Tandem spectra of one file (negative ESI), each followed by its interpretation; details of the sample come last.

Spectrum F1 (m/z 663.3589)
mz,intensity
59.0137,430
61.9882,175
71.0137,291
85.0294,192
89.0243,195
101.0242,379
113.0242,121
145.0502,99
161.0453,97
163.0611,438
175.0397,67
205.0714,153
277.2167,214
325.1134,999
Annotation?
By mass alone: 113.0242 C5H5O3-, 101.0242 C4H5O3-, 89.0243 C3H5O3-, 85.0294 C4H5O2-, 71.0137 C3H3O2-, 59.0137 C2H3O2-. Collision energy 27.5.

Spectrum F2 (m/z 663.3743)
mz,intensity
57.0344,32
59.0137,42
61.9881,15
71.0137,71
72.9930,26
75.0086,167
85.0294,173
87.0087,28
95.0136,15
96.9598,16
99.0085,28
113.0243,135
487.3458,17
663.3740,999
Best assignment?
Tentatively CC1(C)CCC2(C(=O)O)CCC3(C)C(=CCC4C5(C)CCC(OC6OC(C(=O)O)C(O)C(O)C6O)C(C)(CO)C5CCC43C)C2C1O or a related isomer (C36H56O11, [M-H]-). Estimated probability 0.51. Collision energy 27.5.
Assigned peaks: 663.3740 precursor; 487.3458 C30H47O5-; 113.0243 C5H5O3-; 99.0085 C4H3O3-; 95.0136 C5H3O2-; 87.0087 C3H3O3-; 85.0294 C4H5O2-; 75.0086 C2H3O3-; 72.9930 C2HO3-; 71.0137 C3H3O2-; 59.0137 C2H3O2-; 57.0344 C3H5O-

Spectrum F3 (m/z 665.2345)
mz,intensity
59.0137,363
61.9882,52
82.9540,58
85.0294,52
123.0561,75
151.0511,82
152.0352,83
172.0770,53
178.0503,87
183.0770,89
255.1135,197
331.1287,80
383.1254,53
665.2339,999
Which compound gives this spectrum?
By mass alone: 85.0294 C4H5O2-, 59.0137 C2H3O2-. Collision energy 27.5.

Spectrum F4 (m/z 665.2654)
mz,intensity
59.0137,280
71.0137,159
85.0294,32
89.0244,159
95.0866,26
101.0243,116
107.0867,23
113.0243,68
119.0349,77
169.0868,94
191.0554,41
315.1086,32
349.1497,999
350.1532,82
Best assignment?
By mass alone: 113.0243 C5H5O3-, 101.0243 C4H5O3-, 89.0244 C3H5O3-, 71.0137 C3H3O2-, 59.0137 C2H3O2-. Collision energy 27.5.

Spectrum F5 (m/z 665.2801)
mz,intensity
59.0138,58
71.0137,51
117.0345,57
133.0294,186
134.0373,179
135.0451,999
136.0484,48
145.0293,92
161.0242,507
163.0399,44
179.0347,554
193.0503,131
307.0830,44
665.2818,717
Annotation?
By mass alone: 117.0345 C8H5O-, 71.0137 C3H3O2-, 59.0138 C2H3O2-. Collision energy 27.5.

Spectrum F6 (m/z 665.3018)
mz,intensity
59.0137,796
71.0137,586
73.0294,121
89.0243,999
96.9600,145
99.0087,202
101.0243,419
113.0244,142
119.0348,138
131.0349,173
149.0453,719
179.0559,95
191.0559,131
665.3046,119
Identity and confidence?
C30H49O16-; most likely C30H50O16 as [M-H]-. No structure assigned. Estimated probability 0.89. Collision energy 27.5.
Assigned peaks: 665.3046 precursor; 191.0559 C7H11O6-; 179.0559 C6H11O6-; 149.0453 C5H9O5-; 131.0349 C5H7O4-; 119.0348 C4H7O4-; 113.0244 C5H5O3-; 101.0243 C4H5O3-; 99.0087 C4H3O3-; 89.0243 C3H5O3-; 73.0294 C3H5O2-; 71.0137 C3H3O2-; 59.0137 C2H3O2-

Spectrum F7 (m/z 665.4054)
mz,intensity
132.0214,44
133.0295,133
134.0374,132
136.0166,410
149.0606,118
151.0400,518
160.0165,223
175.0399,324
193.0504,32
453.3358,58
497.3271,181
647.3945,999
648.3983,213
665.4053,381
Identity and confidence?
C40H57O8-; most likely C40H58O8 as [M-H]-. No structure assigned. Estimated probability 0.92. Collision energy 27.5.
Assigned peaks: 665.4053 precursor; 497.3271 C31H45O5-; 175.0399 C10H7O3-; 151.0400 C8H7O3-; 149.0606 C9H9O2-; 136.0166 C7H4O3-•; 134.0374 C8H6O2-•; 133.0295 C8H5O2-
Candidates for C40H58O8 [M-H]-, with the chance of each: 0.11 COc1cc(C(O)CC(=O)OC2C(O)CC3(C)C(CCC4(C)C3CC=C3C5C(C)C(C)CCC5(C(=O)O)CCC34C)C2(C)C)ccc1O (in silico); 0.03 COc1cc(C(O)CC(=O)OC2CCC3(C)C(CCC4(C)C3CC=C3C5C(C(=O)O)(CCC(C)C5(C)O)CCC34C)C2(C)C)ccc1O (in silico); 0.86 something else

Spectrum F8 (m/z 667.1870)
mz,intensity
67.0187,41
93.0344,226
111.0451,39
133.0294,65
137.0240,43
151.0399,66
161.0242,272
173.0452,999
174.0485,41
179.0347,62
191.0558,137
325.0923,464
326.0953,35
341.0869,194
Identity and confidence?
Ion formula probably C30H35O17-. Estimated probability 0.59. Collision energy 27.5.
Assigned peaks: 191.0558 C7H11O6-; 179.0347 C9H7O4-; 173.0452 C7H9O5-; 161.0242 C9H5O3-; 151.0399 C8H7O3-; 137.0240 C7H5O3-; 133.0294 C8H5O2-; 93.0344 C6H5O-; 67.0187 C4H3O-

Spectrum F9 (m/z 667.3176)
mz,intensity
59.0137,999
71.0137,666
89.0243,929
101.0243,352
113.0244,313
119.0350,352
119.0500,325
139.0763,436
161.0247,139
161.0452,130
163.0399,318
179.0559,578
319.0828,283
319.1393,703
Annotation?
Ion formula probably C30H51O16-. Estimated probability 0.60. Collision energy 27.5.
Assigned peaks: 319.0828 C16H15O7-; 179.0559 C6H11O6-; 163.0399 C9H7O3-; 161.0452 C6H9O5-; 161.0247 C9H5O3-; 139.0763 C8H11O2-; 119.0500 C8H7O-; 119.0350 C4H7O4-; 113.0244 C5H5O3-; 101.0243 C4H5O3-; 89.0243 C3H5O3-; 71.0137 C3H3O2-; 59.0137 C2H3O2-

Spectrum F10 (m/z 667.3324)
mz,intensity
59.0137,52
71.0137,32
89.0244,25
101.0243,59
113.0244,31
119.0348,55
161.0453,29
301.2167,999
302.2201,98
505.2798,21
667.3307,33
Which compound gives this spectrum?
C34H51O13-; most likely C34H52O13 as [M-H]-. No structure assigned. Collision energy 27.5.

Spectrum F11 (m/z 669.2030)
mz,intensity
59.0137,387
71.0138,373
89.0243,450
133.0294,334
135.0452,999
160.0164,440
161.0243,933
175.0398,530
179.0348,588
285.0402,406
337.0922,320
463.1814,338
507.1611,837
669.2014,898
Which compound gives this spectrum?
C30H37O17-; most likely C30H38O17 as [M-H]-. No structure assigned. Class: Cinnamic acids and derivatives. Estimated probability 0.87. Collision energy 27.5.
Assigned peaks: 669.2014 precursor; 179.0348 C9H7O4-; 175.0398 C10H7O3-; 161.0243 C9H5O3-; 135.0452 C8H7O2-; 133.0294 C8H5O2-; 89.0243 C3H5O3-; 71.0138 C3H3O2-; 59.0137 C2H3O2-

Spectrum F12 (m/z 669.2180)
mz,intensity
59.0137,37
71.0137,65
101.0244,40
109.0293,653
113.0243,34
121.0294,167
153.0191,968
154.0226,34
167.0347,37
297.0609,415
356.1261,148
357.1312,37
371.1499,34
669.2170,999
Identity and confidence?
By mass alone: 121.0294 C7H5O2-, 109.0293 C6H5O2-, 71.0137 C3H3O2-. Collision energy 27.5.

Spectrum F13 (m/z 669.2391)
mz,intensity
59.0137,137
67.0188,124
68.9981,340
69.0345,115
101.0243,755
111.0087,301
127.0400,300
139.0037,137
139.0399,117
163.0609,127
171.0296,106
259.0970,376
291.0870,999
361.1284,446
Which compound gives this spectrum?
C31H41O16-; most likely C31H42O16 as [M-H]-. No structure assigned. Class: Prenol lipids. Estimated probability 0.84. Collision energy 27.5.
Assigned peaks: 171.0296 C7H7O5-; 163.0609 C6H11O5-; 139.0399 C7H7O3-; 127.0400 C6H7O3-; 111.0087 C5H3O3-; 101.0243 C4H5O3-; 69.0345 C4H5O-; 68.9981 C3HO2-; 67.0188 C4H3O-; 59.0137 C2H3O2-
Candidates for C31H42O16 [M-H]-, with the chance of each: 0.05 CC=C1C(OC2OC(CO)C(O)C(O)C2O)OC=C(C(=O)OC)C1CC(=O)OCC1OC(OCCc2ccccc2)C(O)C(O)C1O; 0.05 CC=C1C(OC2OC(COC3OC(CO)CC(O)C3O)C(O)C(O)C2O)OC=C(C(=O)OC)C1CC(=O)OCCc1ccc(O)cc1 (in silico); 0.03 CC=C1C(OC2OC(C)C(O)C(OC3OC(CO)C(O)C(O)C3O)C2O)OC=C(C(=O)OC)C1CC(=O)OCCc1ccc(O)cc1 (in silico); 0.87 something else

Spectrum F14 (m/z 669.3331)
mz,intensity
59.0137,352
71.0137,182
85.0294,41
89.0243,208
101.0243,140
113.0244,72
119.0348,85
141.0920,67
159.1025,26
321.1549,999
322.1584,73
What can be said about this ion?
Formula candidates: C35H49N4O7S- 0.10. By mass alone: 141.0920 C8H13O2-, 113.0244 C5H5O3-, 101.0243 C4H5O3-, 89.0243 C3H5O3-, 71.0137 C3H3O2-, 59.0137 C2H3O2-. Collision energy 27.5.

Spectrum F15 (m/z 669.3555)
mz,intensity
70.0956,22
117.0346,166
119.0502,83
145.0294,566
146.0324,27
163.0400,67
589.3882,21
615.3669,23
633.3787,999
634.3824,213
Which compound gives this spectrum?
C39H54ClO7-; most likely C39H54O7 as [M+Cl]-. No structure assigned. Collision energy 27.5.

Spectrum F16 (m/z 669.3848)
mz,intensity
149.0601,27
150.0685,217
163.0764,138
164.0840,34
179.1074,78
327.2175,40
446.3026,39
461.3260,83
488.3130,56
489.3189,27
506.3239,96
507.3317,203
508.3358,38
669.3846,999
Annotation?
C35H57O12-; most likely C35H58O12 as [M-H]-. No structure assigned. Collision energy 27.5.

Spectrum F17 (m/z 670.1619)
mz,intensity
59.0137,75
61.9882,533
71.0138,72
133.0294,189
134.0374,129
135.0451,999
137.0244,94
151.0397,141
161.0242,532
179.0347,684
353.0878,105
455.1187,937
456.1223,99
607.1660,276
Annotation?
By mass alone: 71.0138 C3H3O2-, 59.0137 C2H3O2-. Collision energy 27.5.

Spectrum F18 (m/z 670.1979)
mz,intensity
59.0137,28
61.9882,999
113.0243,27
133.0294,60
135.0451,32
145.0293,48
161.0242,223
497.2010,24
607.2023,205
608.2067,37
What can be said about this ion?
No confident match or formula. Collision energy 27.5.

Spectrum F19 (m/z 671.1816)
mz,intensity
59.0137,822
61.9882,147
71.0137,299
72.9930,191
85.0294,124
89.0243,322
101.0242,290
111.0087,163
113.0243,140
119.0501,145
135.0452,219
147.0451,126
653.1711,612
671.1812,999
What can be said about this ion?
Formula candidates: C23H36N4O17P- 0.11. Precursor loses H2O to 653.1711. By mass alone: 119.0501 C8H7O-, 113.0243 C5H5O3-, 111.0087 C5H3O3-, 101.0242 C4H5O3-, 89.0243 C3H5O3-, 85.0294 C4H5O2-, 72.9930 C2HO3-, 71.0137 C3H3O2-, 59.0137 C2H3O2-. Collision energy 27.5.

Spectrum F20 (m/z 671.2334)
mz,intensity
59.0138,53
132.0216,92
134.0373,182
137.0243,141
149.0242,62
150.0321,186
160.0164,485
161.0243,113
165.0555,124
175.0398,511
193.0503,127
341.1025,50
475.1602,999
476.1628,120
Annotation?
C34H39O14-; most likely C34H40O14 as [M-H]-. No structure assigned. Estimated probability 0.98. Collision energy 27.5.
Assigned peaks: 193.0503 C10H9O4-; 175.0398 C10H7O3-; 165.0555 C9H9O3-; 161.0243 C9H5O3-; 150.0321 C8H6O3-•; 149.0242 C8H5O3-; 137.0243 C7H5O3-; 134.0373 C8H6O2-•; 59.0138 C2H3O2-

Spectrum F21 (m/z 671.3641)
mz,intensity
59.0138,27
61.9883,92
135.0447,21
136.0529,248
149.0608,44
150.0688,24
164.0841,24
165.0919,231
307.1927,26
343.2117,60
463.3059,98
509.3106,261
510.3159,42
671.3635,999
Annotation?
Precursor loses C6H10O5 to 509.3106. By mass alone: 59.0138 C2H3O2-. Collision energy 27.5.

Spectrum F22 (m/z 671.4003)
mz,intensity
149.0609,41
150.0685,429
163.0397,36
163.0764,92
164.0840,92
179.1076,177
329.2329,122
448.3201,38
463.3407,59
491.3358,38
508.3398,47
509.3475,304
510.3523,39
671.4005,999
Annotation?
C35H59O12-; most likely C35H60O12 as [M-H]-. No structure assigned. Class: Prenol lipids. Estimated probability 0.88. Collision energy 27.5.
Assigned peaks: 671.4005 precursor; 179.1076 C11H15O2-; 164.0840 C10H12O2-•; 163.0764 C10H11O2-; 163.0397 C9H7O3-; 150.0685 C9H10O2-•; 149.0609 C9H9O2-

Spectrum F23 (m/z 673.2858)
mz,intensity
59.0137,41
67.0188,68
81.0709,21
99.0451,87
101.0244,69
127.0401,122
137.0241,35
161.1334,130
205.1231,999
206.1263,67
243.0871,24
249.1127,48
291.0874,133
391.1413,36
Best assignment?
By mass alone: 127.0401 C6H7O3-, 101.0244 C4H5O3-, 99.0451 C5H7O2-, 67.0188 C4H3O-. Collision energy 27.5.

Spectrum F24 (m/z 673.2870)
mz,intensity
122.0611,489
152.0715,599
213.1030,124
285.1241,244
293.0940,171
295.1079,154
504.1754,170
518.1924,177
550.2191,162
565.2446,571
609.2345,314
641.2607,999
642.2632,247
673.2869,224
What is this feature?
C36H41N4O9-; most likely C36H42N4O9 as [M-H]-. No structure assigned. Collision energy 27.5.

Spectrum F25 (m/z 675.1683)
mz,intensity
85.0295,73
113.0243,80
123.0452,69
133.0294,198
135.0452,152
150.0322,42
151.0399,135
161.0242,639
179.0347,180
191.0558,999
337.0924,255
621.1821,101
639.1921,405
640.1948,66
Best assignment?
Precursor loses HCl to 639.1921. By mass alone: 123.0452 C7H7O2-, 113.0243 C5H5O3-, 85.0295 C4H5O2-. Collision energy 27.5.

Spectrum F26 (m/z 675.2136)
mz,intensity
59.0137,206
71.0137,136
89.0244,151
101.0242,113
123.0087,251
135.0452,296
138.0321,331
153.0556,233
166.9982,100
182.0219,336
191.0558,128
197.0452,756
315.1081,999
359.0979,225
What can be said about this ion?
Ion formula probably C29H39O18-. Estimated probability 0.82. Collision energy 27.5.
Assigned peaks: 197.0452 C9H9O5-; 191.0558 C7H11O6-; 182.0219 C8H6O5-•; 153.0556 C8H9O3-; 138.0321 C7H6O3-•; 135.0452 C8H7O2-; 101.0242 C4H5O3-; 89.0244 C3H5O3-; 71.0137 C3H3O2-; 59.0137 C2H3O2-

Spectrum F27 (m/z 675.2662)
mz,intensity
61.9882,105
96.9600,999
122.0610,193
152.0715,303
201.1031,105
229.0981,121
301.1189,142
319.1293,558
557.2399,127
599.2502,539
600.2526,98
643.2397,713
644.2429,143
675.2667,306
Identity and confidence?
The ion is C35H39N4O10-. Collision energy 27.5.

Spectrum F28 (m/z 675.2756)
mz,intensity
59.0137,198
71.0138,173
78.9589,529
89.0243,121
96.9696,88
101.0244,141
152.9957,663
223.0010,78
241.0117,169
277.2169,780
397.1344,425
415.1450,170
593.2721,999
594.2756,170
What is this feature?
By mass alone: 101.0244 C4H5O3-, 89.0243 C3H5O3-, 71.0138 C3H3O2-, 59.0137 C2H3O2-. Collision energy 27.5.

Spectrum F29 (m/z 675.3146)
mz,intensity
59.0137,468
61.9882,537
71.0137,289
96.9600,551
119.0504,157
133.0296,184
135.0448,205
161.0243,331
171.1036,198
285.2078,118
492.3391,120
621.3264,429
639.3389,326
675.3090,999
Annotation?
Precursor loses HCl to 639.3389. By mass alone: 171.1036 C9H15O3-, 71.0137 C3H3O2-, 59.0137 C2H3O2-. Collision energy 27.5.

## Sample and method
Organism listed for the study: Osmanthus fragrans
Acquired on: Q Exactive
Dataset: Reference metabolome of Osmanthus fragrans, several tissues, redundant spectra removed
